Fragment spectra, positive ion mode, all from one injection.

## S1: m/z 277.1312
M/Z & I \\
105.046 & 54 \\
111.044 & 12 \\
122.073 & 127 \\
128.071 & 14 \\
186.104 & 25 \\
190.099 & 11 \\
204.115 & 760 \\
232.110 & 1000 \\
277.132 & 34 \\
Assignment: Reads as calcium adduct ion (CaC9H23N3O4+). (p = 0.53). RT = 347 s

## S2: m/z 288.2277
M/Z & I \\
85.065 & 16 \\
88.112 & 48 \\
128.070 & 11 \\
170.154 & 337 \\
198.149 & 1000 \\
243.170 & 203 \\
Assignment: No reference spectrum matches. Candidate ion formulas, none certain: C14H30N3O3+ (100% of fragment height). If right, neutral C14H29N3O3, [M+H]+. If C14H30N3O3+: peaks explained: 243.170 C12H23N2O3+, 198.149 C11H20NO2+, 170.154 C10H20NO+, 88.112 C5H14N+. Neutral losses: C2H7N to 243.170. RT = 349 s

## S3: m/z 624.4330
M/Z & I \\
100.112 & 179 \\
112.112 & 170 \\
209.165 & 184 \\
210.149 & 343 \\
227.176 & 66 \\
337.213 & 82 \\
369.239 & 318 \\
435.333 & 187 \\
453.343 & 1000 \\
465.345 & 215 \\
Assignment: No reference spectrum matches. No formula scored well. Small ions: 112.112 C7H14N+, 100.112 C6H14N+. RT = 349 s

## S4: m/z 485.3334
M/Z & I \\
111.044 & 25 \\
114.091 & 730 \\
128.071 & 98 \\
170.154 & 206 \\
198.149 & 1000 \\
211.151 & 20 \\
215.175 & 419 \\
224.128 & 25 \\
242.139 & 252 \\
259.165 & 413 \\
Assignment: Ion formula probably C24H45N4O6+. This spectrum alone may not be enough to confirm it. (p = 0.68). RT = 352 s.
Peaks: 114.091 C6H12NO+; 128.071 C6H10NO2+; 170.154 C10H20NO+; 198.149 C11H20NO2+; 215.175 C11H23N2O2+; 242.139 C12H20NO4+; 259.165 C12H23N2O4+

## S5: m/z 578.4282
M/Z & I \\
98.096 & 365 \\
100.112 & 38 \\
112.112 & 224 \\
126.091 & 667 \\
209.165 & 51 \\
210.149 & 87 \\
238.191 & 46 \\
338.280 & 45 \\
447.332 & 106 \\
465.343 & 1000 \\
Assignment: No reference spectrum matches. No formula scored well. Small ions: 126.091 C7H12NO+, 112.112 C7H14N+, 98.096 C6H12N+. RT = 354 s

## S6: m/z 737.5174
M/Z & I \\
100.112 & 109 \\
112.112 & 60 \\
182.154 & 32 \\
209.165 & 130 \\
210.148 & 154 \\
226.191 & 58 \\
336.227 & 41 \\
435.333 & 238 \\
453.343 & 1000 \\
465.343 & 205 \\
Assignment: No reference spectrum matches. No formula scored well. Small ions: 112.112 C7H14N+, 100.112 C6H14N+. RT = 367 s

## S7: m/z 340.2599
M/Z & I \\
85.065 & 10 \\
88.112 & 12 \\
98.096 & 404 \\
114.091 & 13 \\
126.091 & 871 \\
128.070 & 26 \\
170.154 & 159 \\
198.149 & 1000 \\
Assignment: Ion formula probably C18H34N3O3+. (p = 0.82). RT = 385 s.
Peaks: 98.096 C6H12N+; 126.091 C7H12NO+; 170.154 C10H20NO+ (loss of C8H14N2O2); 198.149 C11H20NO2+ (loss of C7H14N2O)

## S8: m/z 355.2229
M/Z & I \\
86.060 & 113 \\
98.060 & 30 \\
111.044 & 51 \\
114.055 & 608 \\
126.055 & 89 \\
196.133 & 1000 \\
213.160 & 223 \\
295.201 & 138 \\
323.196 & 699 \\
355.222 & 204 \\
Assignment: Ion C18H31N2O5+, likely [M+H]+ of C18H30N2O5; structure open. (p = 0.78). RT = 386 s.
Peaks: 86.060 C4H8NO+; 111.044 C6H7O2+; 114.055 C5H8NO2+; 126.055 C6H8NO2+; 196.133 C11H18NO2+ (loss of C7H13NO3); 213.160 C11H21N2O2+ (loss of C7H10O3); 295.201 C16H27N2O3+ (loss of C2H4O2); 323.196 C17H27N2O4+ (loss of CH4O); 355.222 precursor

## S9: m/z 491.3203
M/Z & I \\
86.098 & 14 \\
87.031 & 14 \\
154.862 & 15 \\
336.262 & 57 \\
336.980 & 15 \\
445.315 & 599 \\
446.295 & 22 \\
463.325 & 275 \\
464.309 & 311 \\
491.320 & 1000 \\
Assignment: Ion C24H44N4NaO5+, likely [M+Na]+ of C24H44N4O5; structure open. Another ion of the same compound would help confirm this. (p = 0.87). RT = 387 s.
Peaks: 336.262 C17H35N3NaO2+ (loss of C7H9NO3); 445.315 C23H42N4NaO3+ (loss of CH2O2); 463.325 C23H44N4NaO4+ (loss of CO); 464.309 C23H43N3NaO5+ (loss of HCN); 491.320 precursor

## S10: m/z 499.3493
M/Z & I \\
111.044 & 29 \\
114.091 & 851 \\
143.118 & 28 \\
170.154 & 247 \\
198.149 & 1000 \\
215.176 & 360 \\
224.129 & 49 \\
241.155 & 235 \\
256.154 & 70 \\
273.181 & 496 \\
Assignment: Ion formula probably C25H47N4O6+. (p = 0.83). RT = 393 s.
Peaks: 114.091 C6H12NO+; 170.154 C10H20NO+; 198.149 C11H20NO2+; 215.176 C11H23N2O2+; 224.129 C12H18NO3+; 241.155 C12H21N2O3+; 256.154 C13H22NO4+; 273.181 C13H25N2O4+

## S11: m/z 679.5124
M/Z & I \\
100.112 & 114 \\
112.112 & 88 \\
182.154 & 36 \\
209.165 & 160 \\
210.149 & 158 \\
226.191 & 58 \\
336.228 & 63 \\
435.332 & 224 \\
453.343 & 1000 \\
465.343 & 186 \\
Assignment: Ion C36H67N6O6+, likely [M+H]+ of C36H66N6O6; structure open. (p = 0.72). RT = 396 s.
Peaks: 100.112 C6H14N+; 112.112 C7H14N+; 209.165 C12H21N2O+; 210.149 C12H20NO2+; 226.191 C12H24N3O+; 336.228 C18H30N3O3+; 435.332 C24H43N4O3+; 453.343 C24H45N4O4+; 465.343 C25H45N4O4+
Chance of each structure for C36H66N6O6 [M+H]+: 30% CC(C)CC1NC(=O)C(CC(C)C)NC(=O)C(CC(C)C)NC(=O)C(CC(C)C)NC(=O)C(CC(C)C)NC(=O)C(CC(C)C)NC1=O; 15% O=C1CCCCC(=O)NCCCCCCNC(=O)CCCCC(=O)NCCCCCCNC(=O)CCCCC(=O)NCCCCCCN1; 7% O=C1CCCCCNC(=O)CCCCCNC(=O)CCCCCNC(=O)CCCCCNC(=O)CCCCCNC(=O)CCCCCN1; 48% not listed

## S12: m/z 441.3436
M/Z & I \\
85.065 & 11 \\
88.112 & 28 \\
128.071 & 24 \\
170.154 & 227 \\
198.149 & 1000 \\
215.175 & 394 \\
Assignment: Ion formula probably C23H45N4O4+. (p = 0.51). RT = 441 s.
Peaks: 170.154 C10H20NO+; 198.149 C11H20NO2+; 215.175 C11H23N2O2+

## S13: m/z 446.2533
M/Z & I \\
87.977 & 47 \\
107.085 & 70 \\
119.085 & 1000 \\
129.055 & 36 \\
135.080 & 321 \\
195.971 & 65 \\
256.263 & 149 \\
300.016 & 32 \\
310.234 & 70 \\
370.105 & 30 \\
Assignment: Ion C25H36NO6+, likely [M+NH4]+ of C25H32O6; structure open. (p = 0.87). RT = 581 s.
Peaks: 107.085 C8H11+; 119.085 C9H11+; 135.080 C9H11O+
Chance of each structure for C25H32O6 [M+NH4]+: 13% Cc1ccc(C2OC(C(O)CO)C3OC(c4ccc(C)c(C)c4)OC(C)C3O2)cc1C; 9% Cc1ccc(C2OC3COC(c4ccc(C(C)C)cc4)OC3C(C(O)CO)O2)cc1C; 5% Cc1ccc(C2OCC3OC(c4ccc(C(C)C)cc4)OC(C(O)CO)C3O2)cc1C; 73% not listed

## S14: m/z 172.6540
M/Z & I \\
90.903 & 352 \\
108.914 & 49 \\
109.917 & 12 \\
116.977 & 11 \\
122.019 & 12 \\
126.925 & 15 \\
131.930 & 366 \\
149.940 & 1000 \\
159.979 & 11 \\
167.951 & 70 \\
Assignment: Likely inorganic or metal-containing ion. (p = 0.65). RT = 581 s

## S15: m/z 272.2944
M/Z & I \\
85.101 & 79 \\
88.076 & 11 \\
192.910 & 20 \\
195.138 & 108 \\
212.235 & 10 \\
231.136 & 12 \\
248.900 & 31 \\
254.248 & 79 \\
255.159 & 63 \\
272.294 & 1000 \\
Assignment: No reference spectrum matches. No formula scored well. Small ions: 88.076 C4H10NO+, 85.101 C6H13+. RT = 583 s

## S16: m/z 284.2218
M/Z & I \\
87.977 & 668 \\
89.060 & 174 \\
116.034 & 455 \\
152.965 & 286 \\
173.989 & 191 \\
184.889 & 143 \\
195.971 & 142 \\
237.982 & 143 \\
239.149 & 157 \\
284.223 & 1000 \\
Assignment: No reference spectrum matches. No formula scored well. Small ions: 116.034 C4H6NO3+, 89.060 C4H9O2+. RT = 637 s

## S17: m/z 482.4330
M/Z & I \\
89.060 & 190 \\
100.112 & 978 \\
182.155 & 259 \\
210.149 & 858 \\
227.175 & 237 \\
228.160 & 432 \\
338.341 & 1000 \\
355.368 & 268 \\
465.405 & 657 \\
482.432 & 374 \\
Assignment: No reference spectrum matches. Candidate ion formulas, none certain: C28H56N3O3+ (89% of fragment height). If right, neutral C28H55N3O3, [M+H]+. If C28H56N3O3+: fragments: 465.405 C28H53N2O3+, 355.368 C22H47N2O+, 338.341 C22H44NO+, 228.160 C12H22NO3+, 227.175 C12H23N2O2+, 210.149 C12H20NO2+, 182.155 C11H20NO+, 100.112 C6H14N+. Neutral losses: NH3 to 465.405. RT = 647 s

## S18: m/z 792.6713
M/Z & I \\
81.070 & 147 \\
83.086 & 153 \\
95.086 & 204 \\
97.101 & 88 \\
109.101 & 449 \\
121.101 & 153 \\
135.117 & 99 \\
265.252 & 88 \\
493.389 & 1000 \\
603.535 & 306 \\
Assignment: Ion C48H90NO7+, likely [M+NH4]+ of C48H86O7; structure open. Likely class: Glycerolipids. (p = 0.97). RT = 665 s.
Peaks: 81.070 C6H9+; 83.086 C6H11+; 95.086 C7H11+; 97.101 C7H13+; 109.101 C8H13+; 121.101 C9H13+; 135.117 C10H15+; 265.252 C18H33O+; 493.389 C30H53O5+; 603.535 C39H71O4+ (loss of C9H19NO3)

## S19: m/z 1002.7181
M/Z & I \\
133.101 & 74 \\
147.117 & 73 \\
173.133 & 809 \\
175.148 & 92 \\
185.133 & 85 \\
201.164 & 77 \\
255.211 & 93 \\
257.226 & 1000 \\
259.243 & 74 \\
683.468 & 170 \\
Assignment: Ion formula probably C65H96NO7+. (p = 0.56). RT = 696 s.
Peaks: 133.101 C10H13+; 147.117 C11H15+; 173.133 C13H17+; 175.148 C13H19+; 185.133 C14H17+; 201.164 C15H21+; 255.211 C19H27+; 257.226 C19H29+; 259.243 C19H31+; 683.468 C45H63O5+

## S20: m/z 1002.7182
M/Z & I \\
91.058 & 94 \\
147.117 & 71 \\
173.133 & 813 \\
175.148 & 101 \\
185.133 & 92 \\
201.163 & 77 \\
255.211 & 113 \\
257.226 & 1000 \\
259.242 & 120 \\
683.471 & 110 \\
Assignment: Ion formula probably C65H96NO7+. (p = 0.56). RT = 736 s.
Peaks: 147.117 C11H15+; 173.133 C13H17+; 175.148 C13H19+; 185.133 C14H17+; 201.163 C15H21+; 255.211 C19H27+; 257.226 C19H29+; 259.242 C19H31+; 683.471 C48H61NO2+•

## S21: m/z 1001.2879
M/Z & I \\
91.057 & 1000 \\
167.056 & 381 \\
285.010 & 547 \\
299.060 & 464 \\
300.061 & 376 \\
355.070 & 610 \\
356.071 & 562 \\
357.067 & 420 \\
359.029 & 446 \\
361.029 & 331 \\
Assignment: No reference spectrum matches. No formula scored well. RT = 738 s

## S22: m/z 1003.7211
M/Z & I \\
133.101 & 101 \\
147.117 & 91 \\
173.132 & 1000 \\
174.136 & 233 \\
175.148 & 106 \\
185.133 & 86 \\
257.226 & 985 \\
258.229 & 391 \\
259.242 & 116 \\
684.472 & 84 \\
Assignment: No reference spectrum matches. No formula scored well. Small ions: 173.132 C13H17+, 147.117 C11H15+, 133.101 C10H13+. RT = 739 s

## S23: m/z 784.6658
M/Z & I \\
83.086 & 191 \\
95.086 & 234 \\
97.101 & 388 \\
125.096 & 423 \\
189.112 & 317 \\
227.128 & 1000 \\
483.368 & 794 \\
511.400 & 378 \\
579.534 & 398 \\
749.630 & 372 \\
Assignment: Ion formula probably C46H90NO8+. RT = 748 s.
Peaks: 83.086 C6H11+; 95.086 C7H11+; 97.101 C7H13+; 125.096 C8H13O+; 189.112 C9H17O4+; 227.128 C12H19O4+; 483.368 C28H51O6+; 511.400 C30H55O6+; 579.534 C37H71O4+; 749.630 C46H85O7+ (loss of H2O + NH3)

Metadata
Mass spectrometer: Q Exactive
Run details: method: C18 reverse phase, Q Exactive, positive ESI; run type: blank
Title: Lab ETNP 2017 and 2018
